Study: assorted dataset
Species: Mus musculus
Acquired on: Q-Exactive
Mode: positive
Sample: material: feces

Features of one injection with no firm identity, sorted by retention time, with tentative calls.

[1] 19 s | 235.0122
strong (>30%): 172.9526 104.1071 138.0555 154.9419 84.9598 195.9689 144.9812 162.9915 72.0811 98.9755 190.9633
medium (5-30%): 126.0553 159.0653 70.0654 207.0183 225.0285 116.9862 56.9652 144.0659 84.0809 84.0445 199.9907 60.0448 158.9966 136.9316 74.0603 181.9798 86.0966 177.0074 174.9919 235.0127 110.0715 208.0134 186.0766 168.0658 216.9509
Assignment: Mass differences fit CO to 207.0183, C2H4O2 to 174.9919. Fragments with one fitting formula: 126.0553 C6H8NO2+, 84.0445 C4H6NO+, 70.0654 C4H8N+. Commonly read as 84.0445 (glutamate or glutamine fragment), 70.0654 (proline immonium), though other structures fit.

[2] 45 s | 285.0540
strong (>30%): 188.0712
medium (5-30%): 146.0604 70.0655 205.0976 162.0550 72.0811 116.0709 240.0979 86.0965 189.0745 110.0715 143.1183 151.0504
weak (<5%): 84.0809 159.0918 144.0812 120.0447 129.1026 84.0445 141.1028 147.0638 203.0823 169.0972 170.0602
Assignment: Likely 3-(1H-indol-3-yl)-2-(sulfoamino)propanoic acid, O=C(O)C(Cc1c[nH]c2ccccc12)NS(=O)(=O)O (C11H12N2O5S, [M+H]+).
Chance of each structure for C11H12N2O5S [M+H]+: 3-(1H-indol-3-yl)-2-(sulfoamino)propanoic acid, O=C(O)C(Cc1c[nH]c2ccccc12)NS(=O)(=O)O 0.72; not listed 0.28

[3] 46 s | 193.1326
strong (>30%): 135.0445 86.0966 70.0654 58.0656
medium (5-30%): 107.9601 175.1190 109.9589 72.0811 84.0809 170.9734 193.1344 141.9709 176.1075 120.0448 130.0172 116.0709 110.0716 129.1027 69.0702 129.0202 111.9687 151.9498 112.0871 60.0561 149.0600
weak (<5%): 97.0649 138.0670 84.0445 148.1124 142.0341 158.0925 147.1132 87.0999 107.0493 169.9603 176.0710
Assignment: Fragments with one fitting formula: 86.0966 C5H12N+, 70.0654 C4H8N+, 58.0656 C3H8N+. Commonly read as 86.0966 (leucine or isoleucine immonium), 70.0654 (proline immonium), though other structures fit.

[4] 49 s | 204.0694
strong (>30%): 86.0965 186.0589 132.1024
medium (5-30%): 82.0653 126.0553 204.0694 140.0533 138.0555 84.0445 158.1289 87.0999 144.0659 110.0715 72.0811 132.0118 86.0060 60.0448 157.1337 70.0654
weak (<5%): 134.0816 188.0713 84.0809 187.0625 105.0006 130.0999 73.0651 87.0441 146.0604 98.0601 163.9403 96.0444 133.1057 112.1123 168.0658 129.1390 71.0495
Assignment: Main product ions: 186.0589 C8H12NO2S+, 86.0965 C5H12N+. Ion formula probably C8H14NO3S+.

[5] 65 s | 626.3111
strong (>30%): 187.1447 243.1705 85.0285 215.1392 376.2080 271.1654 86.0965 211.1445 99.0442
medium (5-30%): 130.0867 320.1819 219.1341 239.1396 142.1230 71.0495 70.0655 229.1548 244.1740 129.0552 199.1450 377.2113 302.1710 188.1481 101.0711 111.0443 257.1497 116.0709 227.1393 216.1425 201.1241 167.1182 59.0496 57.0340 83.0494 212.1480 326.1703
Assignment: Tentative formulas, best first: C30H48N3O9S+ (100% of fragment height). Fragments with one fitting formula: 99.0442 C5H7O2+, 86.0965 C5H12N+, 85.0285 C4H5O2+. Commonly read as 86.0965 (leucine or isoleucine immonium), though other structures fit.

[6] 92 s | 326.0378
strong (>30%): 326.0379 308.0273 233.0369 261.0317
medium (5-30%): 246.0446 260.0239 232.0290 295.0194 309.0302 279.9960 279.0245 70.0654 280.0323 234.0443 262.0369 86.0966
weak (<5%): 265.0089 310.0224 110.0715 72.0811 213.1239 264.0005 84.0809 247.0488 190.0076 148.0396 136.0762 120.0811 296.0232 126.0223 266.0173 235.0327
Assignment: Fragments: 308.0273 C11H10N5O2S2+, 260.0239 C10H6N5O2S+, 246.0446 C10H8N5OS+, 232.0290 C9H6N5OS+. Likely Urothion, CSc1c(C(O)CO)sc2nc3nc(N)[nH]c(=O)c3nc12 (C11H11N5O3S2, [M+H]+). Class: Pteridines and derivatives.
Chance of each structure for C11H11N5O3S2 [M+H]+: Urothion, CSc1c(C(O)CO)sc2nc3nc(N)[nH]c(=O)c3nc12 0.77; not listed 0.23

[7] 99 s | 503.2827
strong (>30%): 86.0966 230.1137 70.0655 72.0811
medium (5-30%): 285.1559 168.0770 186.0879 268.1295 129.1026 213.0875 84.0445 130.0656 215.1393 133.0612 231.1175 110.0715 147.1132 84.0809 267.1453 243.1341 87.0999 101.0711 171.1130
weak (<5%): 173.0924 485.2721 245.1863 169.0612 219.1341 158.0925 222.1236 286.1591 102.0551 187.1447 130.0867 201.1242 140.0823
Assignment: Tentative formulas, best first: C21H39N6O8+ (100% of fragment height). Fragments with one fitting formula: 86.0966 C5H12N+, 72.0811 C4H10N+, 70.0655 C4H8N+. Commonly read as 86.0966 (leucine or isoleucine immonium), 70.0655 (proline immonium), though other structures fit.

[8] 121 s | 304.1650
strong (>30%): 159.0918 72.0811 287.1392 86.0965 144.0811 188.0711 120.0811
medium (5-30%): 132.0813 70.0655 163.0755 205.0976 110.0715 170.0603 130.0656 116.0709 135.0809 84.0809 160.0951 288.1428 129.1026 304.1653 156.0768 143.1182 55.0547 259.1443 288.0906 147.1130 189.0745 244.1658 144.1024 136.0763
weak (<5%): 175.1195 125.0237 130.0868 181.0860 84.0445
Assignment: [M+H]+ of C16H21N3O3; probably Val-trp, CC(C)C(N)C(=O)NC(Cc1c[nH]c2ccccc12)C(=O)O or a near isomer. Class: Carboxylic acids and derivatives.
Chance of each structure for C16H21N3O3 [M+H]+: Val-trp, CC(C)C(N)C(=O)NC(Cc1c[nH]c2ccccc12)C(=O)O 0.73; tryptophylvaline, CC(C)C(NC(=O)C(N)Cc1c[nH]c2ccccc12)C(=O)O 0.04; 2-(2-aminopentanoylamino)-3-(1H-indol-3-yl)propanoic acid, CCCC(N)C(=O)NC(Cc1c[nH]c2ccccc12)C(=O)O 0.03; not listed 0.20

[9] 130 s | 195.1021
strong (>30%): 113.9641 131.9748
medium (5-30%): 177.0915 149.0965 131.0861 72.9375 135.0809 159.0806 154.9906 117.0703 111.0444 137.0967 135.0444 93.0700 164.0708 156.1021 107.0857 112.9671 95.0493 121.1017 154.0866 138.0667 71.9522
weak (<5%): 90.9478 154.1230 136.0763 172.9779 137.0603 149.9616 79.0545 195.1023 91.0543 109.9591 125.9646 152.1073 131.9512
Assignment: Ion formula C11H15O3+; adduct and structure open. Some main peaks are unassigned, so the spectrum may be mixed.

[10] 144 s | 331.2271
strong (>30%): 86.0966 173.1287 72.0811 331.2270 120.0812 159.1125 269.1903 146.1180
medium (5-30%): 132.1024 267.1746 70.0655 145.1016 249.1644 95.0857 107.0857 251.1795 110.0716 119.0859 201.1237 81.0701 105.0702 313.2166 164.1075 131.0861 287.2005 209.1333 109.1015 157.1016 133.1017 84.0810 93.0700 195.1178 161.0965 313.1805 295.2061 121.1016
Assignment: Mass differences fit H2O to 313.2166, 2 H2O to 295.2061. Fragments with one fitting formula: 120.0812 C8H10N+, 86.0966 C5H12N+, 72.0811 C4H10N+. Commonly read as 120.0812 (phenylalanine immonium), 86.0966 (leucine or isoleucine immonium), though other structures fit.

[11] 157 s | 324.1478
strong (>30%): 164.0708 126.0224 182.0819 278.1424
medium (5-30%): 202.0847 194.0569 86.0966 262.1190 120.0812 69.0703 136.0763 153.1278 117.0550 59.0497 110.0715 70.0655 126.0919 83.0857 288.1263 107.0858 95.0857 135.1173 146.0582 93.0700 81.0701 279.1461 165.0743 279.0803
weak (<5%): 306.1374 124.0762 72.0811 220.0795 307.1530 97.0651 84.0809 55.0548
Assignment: Likely formula C13H25NO6S ([M+H]+, ion C13H26NO6S+).
Chance of each structure for C13H25NO6S [M+H]+: O=C(O)CCCCCCCCCC(=O)NCCS(=O)(=O)O (in silico) 0.14; not listed 0.86

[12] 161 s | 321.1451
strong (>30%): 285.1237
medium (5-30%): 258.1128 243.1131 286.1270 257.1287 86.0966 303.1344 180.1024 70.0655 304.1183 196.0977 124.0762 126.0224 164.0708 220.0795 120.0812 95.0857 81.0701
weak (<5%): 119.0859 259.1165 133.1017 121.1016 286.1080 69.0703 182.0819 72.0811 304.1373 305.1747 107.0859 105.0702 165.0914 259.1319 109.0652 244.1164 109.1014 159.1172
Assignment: Assigned ions: 285.1237 C16H17N2O3+, 258.1128 C15H16NO3+. Likely formula C16H20N2O5 ([M+H]+, ion C16H21N2O5+).

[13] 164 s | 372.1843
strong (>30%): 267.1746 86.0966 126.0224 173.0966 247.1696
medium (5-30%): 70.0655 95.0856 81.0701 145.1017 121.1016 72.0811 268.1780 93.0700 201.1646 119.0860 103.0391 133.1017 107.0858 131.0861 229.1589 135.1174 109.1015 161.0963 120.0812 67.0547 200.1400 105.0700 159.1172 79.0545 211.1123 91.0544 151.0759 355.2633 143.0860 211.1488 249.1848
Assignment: Fragments: 126.0224 C2H8NO3S+, 86.0966 C5H12N+. Ion formula probably C18H30NO5S+.

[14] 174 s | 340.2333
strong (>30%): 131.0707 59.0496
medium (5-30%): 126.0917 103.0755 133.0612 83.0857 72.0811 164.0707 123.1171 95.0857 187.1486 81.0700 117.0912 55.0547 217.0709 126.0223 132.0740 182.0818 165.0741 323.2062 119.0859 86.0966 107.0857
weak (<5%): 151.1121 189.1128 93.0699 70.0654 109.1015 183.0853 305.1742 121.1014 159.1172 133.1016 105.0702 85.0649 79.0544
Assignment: Ion formula probably C15H34NO7+.

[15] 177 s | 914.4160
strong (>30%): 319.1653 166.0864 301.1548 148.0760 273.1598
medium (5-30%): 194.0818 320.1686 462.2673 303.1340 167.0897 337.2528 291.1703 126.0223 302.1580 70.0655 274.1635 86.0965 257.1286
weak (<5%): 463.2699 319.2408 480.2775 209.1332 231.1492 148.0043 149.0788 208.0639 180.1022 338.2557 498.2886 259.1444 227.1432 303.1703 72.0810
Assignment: Fragments with one fitting formula: 86.0965 C5H12N+, 70.0655 C4H8N+.
